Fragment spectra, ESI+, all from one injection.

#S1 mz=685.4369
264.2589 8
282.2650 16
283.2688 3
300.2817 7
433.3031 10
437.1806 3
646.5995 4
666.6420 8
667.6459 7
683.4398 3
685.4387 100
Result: Ion formula C42H63NaO4P+; adduct and structure open. Another ion of the same compound would help confirm this. tR 7.1 min.

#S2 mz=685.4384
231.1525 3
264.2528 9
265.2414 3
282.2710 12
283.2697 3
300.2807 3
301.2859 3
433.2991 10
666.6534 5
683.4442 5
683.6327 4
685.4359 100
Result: Tentative composition C42H63NaO4P+. Another ion of the same compound would help confirm this. tR 7.2 min.

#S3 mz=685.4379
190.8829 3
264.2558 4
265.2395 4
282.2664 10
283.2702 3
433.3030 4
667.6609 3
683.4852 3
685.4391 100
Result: Ion formula C42H63NaO4P+; adduct and structure open. Another ion of the same compound would help confirm this. tR 7.2 min.

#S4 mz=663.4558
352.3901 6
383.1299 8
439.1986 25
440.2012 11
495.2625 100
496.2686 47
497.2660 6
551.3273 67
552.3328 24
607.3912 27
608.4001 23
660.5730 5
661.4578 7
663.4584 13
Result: Ion formula C42H64O4P+; adduct and structure open. This scan alone may not settle the call. tR 8.5 min.

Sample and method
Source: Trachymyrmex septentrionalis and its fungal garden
Mass spectrometer: impact HD
Latitude and longitude as deposited: 34.93 N, 79.36 W
Material: fungus garden
Extract: dichloromethane:methanol 2:1
Project: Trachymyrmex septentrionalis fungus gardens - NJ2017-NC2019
